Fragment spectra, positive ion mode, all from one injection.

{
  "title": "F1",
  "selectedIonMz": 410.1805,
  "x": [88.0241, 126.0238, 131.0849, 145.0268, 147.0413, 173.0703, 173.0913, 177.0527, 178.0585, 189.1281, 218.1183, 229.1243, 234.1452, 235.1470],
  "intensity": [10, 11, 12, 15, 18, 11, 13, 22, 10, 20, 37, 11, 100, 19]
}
Best ion formula, uncertain: C20H28NO8+. This scan alone may not settle the call. Estimated probability 0.78. RT 134 s.
Peaks:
131.0849 = C10H11+
218.1183 = C13H16NO2+

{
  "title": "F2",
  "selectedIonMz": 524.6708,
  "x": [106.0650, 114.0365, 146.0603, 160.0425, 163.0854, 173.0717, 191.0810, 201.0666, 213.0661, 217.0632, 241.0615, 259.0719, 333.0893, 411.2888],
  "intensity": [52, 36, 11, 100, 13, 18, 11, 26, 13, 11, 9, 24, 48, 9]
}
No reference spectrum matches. No formula scored well. Fragments with one fitting formula: 106.0650 C7H8N+. RT 156 s.

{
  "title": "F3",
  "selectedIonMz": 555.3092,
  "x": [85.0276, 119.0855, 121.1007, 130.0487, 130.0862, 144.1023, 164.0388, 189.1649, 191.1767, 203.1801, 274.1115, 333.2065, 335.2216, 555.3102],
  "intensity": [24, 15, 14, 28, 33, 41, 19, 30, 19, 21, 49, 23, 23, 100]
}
Best ion formula, uncertain: C28H47N2O7S+. This scan alone may not settle the call. Estimated probability 0.77. RT 161 s.
Peaks:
85.0276 = C4H5O2+
119.0855 = C9H11+
121.1007 = C9H13+
130.0487 = C5H8NO3+
130.0862 = C6H12NO2+
144.1023 = C7H14NO2+
203.1801 = C15H23+
274.1115 = C12H20NO4S+
333.2065 = C20H29O4+
335.2216 = C20H31O4+
555.3102 = precursor

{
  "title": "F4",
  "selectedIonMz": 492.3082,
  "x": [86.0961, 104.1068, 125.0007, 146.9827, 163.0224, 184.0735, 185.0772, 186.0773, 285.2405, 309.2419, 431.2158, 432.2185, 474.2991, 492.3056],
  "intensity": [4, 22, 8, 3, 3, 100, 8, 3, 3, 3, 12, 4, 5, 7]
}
Tentatively the lipid LPC 16:2 (C24H46NO7P, [M+H]+). Estimated probability 0.51. RT 182 s.
Peaks:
104.1068 = C5H14NO+
184.0735 = C5H15NO4P+
474.2991 = C24H45NO6P+ (loss of H2O)
492.3056 = precursor

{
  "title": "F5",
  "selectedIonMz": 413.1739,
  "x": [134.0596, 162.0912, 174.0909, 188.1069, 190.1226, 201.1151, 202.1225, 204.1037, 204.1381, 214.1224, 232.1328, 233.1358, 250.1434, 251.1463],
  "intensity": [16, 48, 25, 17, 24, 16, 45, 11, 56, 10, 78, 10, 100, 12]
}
Best ion formula, uncertain: C19H29N2O6S+. This scan alone may not settle the call. Estimated probability 0.77. RT 117 s.
Peaks:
134.0596 = C8H8NO+
162.0912 = C10H12NO+
174.0909 = C11H12NO+
188.1069 = C12H14NO+
190.1226 = C12H16NO+
201.1151 = C13H15NO+•
202.1225 = C13H16NO+
204.1381 = C13H18NO+
214.1224 = C14H16NO+
232.1328 = C14H18NO2+
250.1434 = C14H20NO3+

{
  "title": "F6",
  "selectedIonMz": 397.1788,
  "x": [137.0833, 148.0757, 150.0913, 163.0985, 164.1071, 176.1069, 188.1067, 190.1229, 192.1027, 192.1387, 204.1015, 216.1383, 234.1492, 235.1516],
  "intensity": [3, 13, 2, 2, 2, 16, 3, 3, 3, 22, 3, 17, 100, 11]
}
Best ion formula, uncertain: C19H29N2O5S+. Estimated probability 0.56. RT 128 s.
Peaks:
148.0757 = C9H10NO+
176.1069 = C11H14NO+
192.1387 = C12H18NO+
216.1383 = C14H18NO+
234.1492 = C14H20NO2+

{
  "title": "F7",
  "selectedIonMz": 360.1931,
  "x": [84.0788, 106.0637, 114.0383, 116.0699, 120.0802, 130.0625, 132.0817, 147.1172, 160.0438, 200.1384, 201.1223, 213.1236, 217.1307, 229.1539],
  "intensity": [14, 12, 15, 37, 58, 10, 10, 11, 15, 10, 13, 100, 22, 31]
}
Best ion formula, uncertain: C19H26N3O4+. This scan alone may not settle the call. Estimated probability 0.72. RT 116 s.
Peaks:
116.0699 = C5H10NO2+
120.0802 = C8H10N+
147.1172 = C11H15+
200.1384 = C9H18N3O2+
201.1223 = C9H17N2O3+
213.1236 = C10H17N2O3+
229.1539 = C11H21N2O3+
Candidates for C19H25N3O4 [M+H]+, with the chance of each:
Phe-Pro-Pro, NC(Cc1ccccc1)C(=O)N1CCCC1C(=O)N1CCCC1C(=O)O (25%)
Pro-Phe-Pro, O=C(NC(Cc1ccccc1)C(=O)N1CCCC1C(=O)O)C1CCCN1 (8%)
not listed (67%)

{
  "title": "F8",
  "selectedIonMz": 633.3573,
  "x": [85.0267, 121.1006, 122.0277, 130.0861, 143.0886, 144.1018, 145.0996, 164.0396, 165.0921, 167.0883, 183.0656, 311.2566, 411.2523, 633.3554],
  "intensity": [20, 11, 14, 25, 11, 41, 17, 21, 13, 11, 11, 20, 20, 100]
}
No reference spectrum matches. No formula scored well. Fragments with one fitting formula: 144.1018 C7H14NO2+, 130.0861 C6H12NO2+, 121.1006 C9H13+. RT 183 s.

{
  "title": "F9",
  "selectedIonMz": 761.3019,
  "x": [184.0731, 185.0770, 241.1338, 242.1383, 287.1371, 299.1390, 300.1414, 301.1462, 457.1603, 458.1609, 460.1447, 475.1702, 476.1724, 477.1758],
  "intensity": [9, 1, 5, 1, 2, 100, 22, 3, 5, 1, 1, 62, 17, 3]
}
[M+H]+ of C39H44N4O12; a weak lead is Bilirubin glucuronide, C=CC1=C(C)C(=Cc2[nH]c(Cc3[nH]c(C=C4NC(=O)C(C)=C4C=C)c(C)c3CCC(=O)O)c(CCC(=O)OC3OC(C(=O)O)C(O)C(O)C3O)c2C)NC1=O or something close to it. Likely class: Tetrapyrroles and derivatives. Estimated probability 0.52. RT 171 s.
Peaks:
241.1338 = C15H17N2O+
299.1390 = C17H19N2O3+
457.1603 = C23H25N2O8+
475.1702 = C23H27N2O9+
Candidates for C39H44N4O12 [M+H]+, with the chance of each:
Bilirubin glucuronide, C=CC1=C(C)C(=Cc2[nH]c(Cc3[nH]c(C=C4NC(=O)C(C)=C4C=C)c(C)c3CCC(=O)O)c(CCC(=O)OC3OC(C(=O)O)C(O)C(O)C3O)c2C)NC1=O (23%)
mono(glucosyluronic acid)bilirubin, C=CC1=C(C)C(=Cc2[nH]c(Cc3[nH]c(C=C4NC(=O)C(C)=C4C=C)c(C)c3CCC(=O)OC3OC(C(=O)O)C(O)C(O)C3O)c(CCC(=O)O)c2C)NC1=O (21%)
C=CC1=C(C)C(=Cc2[nH]c(Cc3[nH]c(C=C4NC(=O)C(C)=C4C=C)c(C)c3CCC(=O)O)c(CCC(=O)OC3C(O)C(O)OC(C(=O)O)C3O)c2C)NC1=O (3%)
C=CC1=C(C)C(=Cc2[nH]c(Cc3[nH]c(C=C4NC(=O)C(C)=C4C=C)c(C)c3CCC(=O)O)c(CCC(=O)OC3C(O)OC(C(=O)O)C(O)C3O)c2C)NC1=O (3%)
not listed (50%)

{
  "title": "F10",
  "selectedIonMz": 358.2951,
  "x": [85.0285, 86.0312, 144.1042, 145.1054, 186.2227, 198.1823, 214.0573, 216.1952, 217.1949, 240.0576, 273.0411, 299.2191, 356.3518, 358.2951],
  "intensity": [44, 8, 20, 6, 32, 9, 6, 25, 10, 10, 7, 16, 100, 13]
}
Best ion formula, uncertain: C20H40NO4+. This scan alone may not settle the call. RT 181 s.

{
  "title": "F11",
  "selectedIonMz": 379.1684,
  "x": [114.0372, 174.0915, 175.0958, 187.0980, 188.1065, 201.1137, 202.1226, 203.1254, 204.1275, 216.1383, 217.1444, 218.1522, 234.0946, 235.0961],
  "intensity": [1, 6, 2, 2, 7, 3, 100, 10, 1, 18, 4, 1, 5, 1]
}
Likely formula C19H26N2O4S ([M+H]+, ion C19H27N2O4S+). This scan alone may not settle the call. Estimated probability 0.73. RT 137 s.
Peaks:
174.0915 = C11H12NO+
188.1065 = C12H14NO+
202.1226 = C13H16NO+
216.1383 = C14H18NO+
234.0946 = C13H16NOS+

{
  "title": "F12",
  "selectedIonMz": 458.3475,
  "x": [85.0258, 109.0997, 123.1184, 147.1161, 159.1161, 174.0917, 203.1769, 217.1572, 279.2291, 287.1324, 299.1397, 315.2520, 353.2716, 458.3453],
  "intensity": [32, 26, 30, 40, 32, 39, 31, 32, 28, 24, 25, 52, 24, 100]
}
The ion is C25H48NO6+. This scan alone may not settle the call. RT 175 s.

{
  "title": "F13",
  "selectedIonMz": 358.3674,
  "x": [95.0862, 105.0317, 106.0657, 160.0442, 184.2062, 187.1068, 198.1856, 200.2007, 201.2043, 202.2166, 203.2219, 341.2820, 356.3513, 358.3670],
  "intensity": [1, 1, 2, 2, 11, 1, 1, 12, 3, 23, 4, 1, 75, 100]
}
Likely formula C22H48NO2 ([M]+, ion C22H48NO2+). RT 141 s.

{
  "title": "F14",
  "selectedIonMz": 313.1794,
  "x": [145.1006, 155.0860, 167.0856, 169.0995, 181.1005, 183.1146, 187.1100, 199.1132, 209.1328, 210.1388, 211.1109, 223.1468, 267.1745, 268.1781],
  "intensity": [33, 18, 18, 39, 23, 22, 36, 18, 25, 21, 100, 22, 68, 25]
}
Likely formula C20H24O3 ([M+H]+, ion C20H25O3+). Estimated probability 0.86. RT 137 s.
Peaks:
145.1006 = C11H13+
155.0860 = C12H11+
167.0856 = C13H11+
181.1005 = C14H13+
209.1328 = C16H17+
210.1388 = C16H18+•
211.1109 = C15H15O+
223.1468 = C17H19+ (loss of C3H6O3)
267.1745 = C19H23O+ (loss of CH2O2)
Candidates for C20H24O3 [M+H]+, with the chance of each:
CCc1c(C)ccc2c1C(=O)CC1C3(C)CCCC21COC3=O (26%)
C=C(C)c1ccc2c(c1)C(=O)CC1C(C)(C(=O)O)CCCC21C (in silico) (8%)
CCc1c(C)ccc2c1C(=O)CC1C3(C)CCCC21OCC3=O (4%)
not listed (62%)

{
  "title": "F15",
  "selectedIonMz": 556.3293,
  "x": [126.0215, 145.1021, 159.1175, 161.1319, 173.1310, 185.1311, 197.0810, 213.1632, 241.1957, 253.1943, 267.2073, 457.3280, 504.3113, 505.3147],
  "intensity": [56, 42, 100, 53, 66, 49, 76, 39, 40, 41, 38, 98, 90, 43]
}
Best ion formula, uncertain: C29H50NO7S+. Likely class: Steroids and steroid derivatives. Estimated probability 0.79. RT 142 s.
Peaks:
126.0215 = C2H8NO3S+
159.1175 = C12H15+
161.1319 = C12H17+
185.1311 = C14H17+
197.0810 = C10H13O4+
213.1632 = C16H21+
241.1957 = C18H25+
253.1943 = C19H25+
457.3280 = C29H45O4+ (loss of H5NO3S)

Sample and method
Organism: Mus musculus
Acquired on: impact
Run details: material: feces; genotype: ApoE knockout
Dataset: ApoE-Knockout Mice Hypoxia Antibiotics
